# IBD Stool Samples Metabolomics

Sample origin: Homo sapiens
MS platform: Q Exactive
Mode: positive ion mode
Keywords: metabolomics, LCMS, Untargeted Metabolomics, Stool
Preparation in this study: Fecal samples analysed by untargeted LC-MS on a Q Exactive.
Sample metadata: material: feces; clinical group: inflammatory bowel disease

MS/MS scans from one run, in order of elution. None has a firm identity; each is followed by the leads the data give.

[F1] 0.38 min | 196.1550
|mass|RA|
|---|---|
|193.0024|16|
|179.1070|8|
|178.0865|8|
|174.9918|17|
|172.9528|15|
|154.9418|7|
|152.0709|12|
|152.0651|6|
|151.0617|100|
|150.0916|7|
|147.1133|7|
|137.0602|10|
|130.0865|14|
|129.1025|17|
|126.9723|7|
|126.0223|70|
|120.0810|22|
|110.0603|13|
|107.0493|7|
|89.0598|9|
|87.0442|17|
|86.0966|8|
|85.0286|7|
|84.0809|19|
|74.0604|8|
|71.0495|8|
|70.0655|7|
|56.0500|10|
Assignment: Not annotated.

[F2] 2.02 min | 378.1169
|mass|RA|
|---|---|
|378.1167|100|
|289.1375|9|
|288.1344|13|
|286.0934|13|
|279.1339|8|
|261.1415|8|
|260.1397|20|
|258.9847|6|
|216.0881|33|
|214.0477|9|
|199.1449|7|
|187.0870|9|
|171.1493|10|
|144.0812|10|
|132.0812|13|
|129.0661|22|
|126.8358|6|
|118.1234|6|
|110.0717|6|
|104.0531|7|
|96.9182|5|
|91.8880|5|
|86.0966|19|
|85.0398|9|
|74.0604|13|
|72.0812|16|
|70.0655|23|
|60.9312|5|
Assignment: Fragments with one fitting formula: 171.1493 C9H19N2O+, 144.0812 C10H10N+, 132.0812 C9H10N+, 129.0661 C5H9N2O2+, 110.0717 C5H8N3+, 86.0966 C5H12N+, 85.0398 C3H5N2O+, 74.0604 C3H8NO+, 72.0812 C4H10N+, 70.0655 C4H8N+.

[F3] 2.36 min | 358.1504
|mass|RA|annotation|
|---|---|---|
|335.9888|2||
|323.1123|3||
|322.9968|2||
|245.1142|2||
|201.1237|2||
|183.1136|2||
|177.0545|3||
|166.0584|12||
|165.0549|100|C9H9O3+|
|159.0652|17|C7H11O4+|
|141.0551|20|C7H9O3+|
|137.9207|2||
|137.0601|3||
|132.1024|3||
|129.1025|7||
|124.0481|3||
|123.0443|63|C7H7O2+|
|120.0811|4||
|116.0711|4||
|113.0599|6|C6H9O2+|
|101.1108|2||
|95.0493|8|C6H7O+|
|86.0965|13||
|84.0809|5||
|84.0445|4||
|72.0811|6||
|70.0655|11||
|67.0546|11|C5H7+|
Assignment: Ion C16H24NO8+, likely [M+NH4]+ of C16H20O8; structure open.
Structure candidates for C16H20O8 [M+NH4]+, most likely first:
- O=C(CCc1ccc(O)c(O)c1)OC1CCC(O)(C(=O)O)CC1O, p=0.14
- not listed, p=0.86
